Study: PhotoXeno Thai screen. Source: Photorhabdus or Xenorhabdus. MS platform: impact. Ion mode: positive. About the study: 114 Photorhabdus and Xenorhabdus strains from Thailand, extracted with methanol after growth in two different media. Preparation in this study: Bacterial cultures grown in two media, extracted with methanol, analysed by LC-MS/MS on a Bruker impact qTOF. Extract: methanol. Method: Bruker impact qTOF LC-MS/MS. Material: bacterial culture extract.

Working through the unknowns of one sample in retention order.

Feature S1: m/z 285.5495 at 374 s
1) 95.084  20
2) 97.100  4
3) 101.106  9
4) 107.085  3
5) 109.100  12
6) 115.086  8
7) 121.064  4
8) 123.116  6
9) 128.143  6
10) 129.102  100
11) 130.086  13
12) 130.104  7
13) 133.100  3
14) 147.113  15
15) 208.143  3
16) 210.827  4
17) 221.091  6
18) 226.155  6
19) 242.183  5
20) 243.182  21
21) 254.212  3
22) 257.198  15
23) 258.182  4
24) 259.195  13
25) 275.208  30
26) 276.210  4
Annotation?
No confident formula. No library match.

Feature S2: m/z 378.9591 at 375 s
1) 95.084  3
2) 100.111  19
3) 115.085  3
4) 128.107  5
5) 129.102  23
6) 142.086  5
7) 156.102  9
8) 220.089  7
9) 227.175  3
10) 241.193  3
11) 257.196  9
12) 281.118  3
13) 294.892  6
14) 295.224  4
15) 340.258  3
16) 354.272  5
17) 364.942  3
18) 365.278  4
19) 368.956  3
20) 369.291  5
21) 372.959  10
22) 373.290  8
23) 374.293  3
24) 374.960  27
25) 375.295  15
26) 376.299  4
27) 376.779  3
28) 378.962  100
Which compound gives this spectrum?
Fragments with one fitting formula: 115.085 C5H11N2O+, 100.111 C6H14N+. No confident formula. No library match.

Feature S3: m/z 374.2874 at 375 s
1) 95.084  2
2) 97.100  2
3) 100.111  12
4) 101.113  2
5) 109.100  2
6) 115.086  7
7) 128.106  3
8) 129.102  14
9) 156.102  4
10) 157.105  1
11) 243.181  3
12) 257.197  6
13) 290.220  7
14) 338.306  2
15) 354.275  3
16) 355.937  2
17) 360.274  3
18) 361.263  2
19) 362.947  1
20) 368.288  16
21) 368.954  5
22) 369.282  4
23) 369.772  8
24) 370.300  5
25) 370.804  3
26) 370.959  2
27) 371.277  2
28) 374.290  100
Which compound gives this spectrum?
Fragments with one fitting formula: 115.086 C5H11N2O+, 100.111 C6H14N+, 97.100 C7H13+. No confident formula. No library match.

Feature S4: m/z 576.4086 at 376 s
1) 114.090  3
2) 133.086  5
3) 142.085  6 "C7H12NO2+"
4) 185.165  16 "C10H21N2O+"
5) 196.133  10 "C11H18NO2+"
6) 213.160  28 "C11H21N2O2+"
7) 214.163  3
8) 251.176  2
9) 326.244  100
10) 327.247  17
11) 328.249  2
12) 439.327  22
13) 440.331  6
What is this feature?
Likely formula C31H53N5O5 ([M+H]+, ion C31H54N5O5+). Class: Carboxylic acids and derivatives.
Ranked candidates for C31H53N5O5 [M+H]+: CNC(C(=O)NC(C(=O)N(C)C(C(=O)N(C)C(C(=O)NCCc1ccc(O)cc1)C(C)C)C(C)C)C(C)C)C(C)C, p=22%; CNC(C(=O)NC(C(=O)N(C)C(C(=O)N(C)C(C(=O)NCCc1ccccc1O)C(C)C)C(C)C)C(C)C)C(C)C (in silico), p=6%; something else, p=72%

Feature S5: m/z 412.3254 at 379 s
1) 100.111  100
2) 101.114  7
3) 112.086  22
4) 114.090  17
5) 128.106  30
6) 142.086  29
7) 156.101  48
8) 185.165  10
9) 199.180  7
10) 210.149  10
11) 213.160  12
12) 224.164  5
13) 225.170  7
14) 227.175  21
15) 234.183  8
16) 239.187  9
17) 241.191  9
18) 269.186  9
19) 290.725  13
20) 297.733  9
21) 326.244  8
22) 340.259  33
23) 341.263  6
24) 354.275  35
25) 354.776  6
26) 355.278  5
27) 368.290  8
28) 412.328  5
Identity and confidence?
Fragments with one fitting formula: 100.111 C6H14N+. No confident formula. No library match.

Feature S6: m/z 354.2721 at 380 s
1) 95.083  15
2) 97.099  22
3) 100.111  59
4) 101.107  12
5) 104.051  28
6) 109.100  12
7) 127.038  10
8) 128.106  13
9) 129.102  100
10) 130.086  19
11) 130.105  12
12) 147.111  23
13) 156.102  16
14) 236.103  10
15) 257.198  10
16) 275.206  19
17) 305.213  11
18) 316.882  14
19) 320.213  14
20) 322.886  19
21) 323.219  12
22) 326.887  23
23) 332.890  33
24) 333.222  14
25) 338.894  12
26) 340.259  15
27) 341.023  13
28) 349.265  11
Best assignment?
Fragments with one fitting formula: 101.107 C5H13N2+, 100.111 C6H14N+, 97.099 C7H13+. No confident formula. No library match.

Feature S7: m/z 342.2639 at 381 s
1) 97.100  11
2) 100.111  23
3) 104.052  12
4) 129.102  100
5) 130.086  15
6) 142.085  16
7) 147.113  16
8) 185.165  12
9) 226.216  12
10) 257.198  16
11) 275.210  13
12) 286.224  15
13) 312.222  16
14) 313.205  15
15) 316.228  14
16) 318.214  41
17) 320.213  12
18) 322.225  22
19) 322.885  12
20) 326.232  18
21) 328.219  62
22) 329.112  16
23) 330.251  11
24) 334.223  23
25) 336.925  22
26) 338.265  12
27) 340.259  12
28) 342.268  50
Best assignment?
Fragments with one fitting formula: 100.111 C6H14N+, 97.100 C7H13+. No confident formula. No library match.

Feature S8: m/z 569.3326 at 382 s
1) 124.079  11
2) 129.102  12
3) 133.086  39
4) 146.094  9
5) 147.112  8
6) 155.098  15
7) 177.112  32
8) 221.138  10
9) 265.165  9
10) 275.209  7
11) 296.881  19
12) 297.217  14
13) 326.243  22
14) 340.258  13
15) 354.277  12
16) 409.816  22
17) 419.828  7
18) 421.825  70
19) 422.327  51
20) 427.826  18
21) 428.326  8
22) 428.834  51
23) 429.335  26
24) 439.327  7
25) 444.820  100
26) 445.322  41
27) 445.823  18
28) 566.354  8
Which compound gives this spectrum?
Best ion formula, uncertain: C31H45N4O6+. This ion alone may not settle the call.
